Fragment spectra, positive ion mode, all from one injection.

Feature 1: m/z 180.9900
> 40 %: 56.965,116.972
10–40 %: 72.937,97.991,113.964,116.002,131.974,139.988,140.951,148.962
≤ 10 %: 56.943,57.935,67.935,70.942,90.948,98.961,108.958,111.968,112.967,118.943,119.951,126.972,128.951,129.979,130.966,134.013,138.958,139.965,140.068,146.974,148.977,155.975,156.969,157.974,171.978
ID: Likely inorganic or metal-containing ion. (p = 0.80). RT 12.1 min.

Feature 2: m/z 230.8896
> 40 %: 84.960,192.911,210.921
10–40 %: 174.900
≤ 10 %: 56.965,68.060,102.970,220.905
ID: Likely inorganic or metal-containing ion. (p = 0.80). RT 12.1 min.

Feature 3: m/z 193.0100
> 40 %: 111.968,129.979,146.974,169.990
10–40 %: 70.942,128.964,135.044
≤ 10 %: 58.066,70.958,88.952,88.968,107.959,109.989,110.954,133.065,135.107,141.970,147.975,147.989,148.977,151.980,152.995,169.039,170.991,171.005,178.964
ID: Likely inorganic or metal-containing ion. (p = 0.80). RT 12.1 min.

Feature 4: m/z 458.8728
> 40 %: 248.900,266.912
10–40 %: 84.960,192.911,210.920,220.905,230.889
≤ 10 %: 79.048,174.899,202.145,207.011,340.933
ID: Likely inorganic or metal-containing ion. (p = 0.80). RT 12.1 min.

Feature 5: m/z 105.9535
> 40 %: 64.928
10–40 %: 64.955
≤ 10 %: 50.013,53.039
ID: Likely inorganic or metal-containing ion. A better scan would help confirm this. (p = 0.78). RT 12.2 min.

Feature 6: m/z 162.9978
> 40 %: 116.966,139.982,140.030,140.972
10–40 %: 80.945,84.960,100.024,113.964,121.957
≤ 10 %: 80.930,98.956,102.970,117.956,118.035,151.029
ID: Likely inorganic or metal-containing ion. (p = 0.80). RT 12.2 min.

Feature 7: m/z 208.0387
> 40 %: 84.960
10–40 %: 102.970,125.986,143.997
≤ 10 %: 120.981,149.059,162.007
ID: Probably not a sample metabolite as such: calcium adduct ion, CaC7H10N3O2+. (p = 0.80). RT 12.2 min.

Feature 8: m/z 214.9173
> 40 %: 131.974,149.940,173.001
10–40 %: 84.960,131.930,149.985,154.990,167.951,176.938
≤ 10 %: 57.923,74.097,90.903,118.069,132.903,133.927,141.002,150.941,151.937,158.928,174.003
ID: Likely inorganic or metal-containing ion. (p = 0.80). RT 12.2 min.

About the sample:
Instrument: Q Exactive
Run details: run type: blank
Data set: Fecal characterization test dataset
Repository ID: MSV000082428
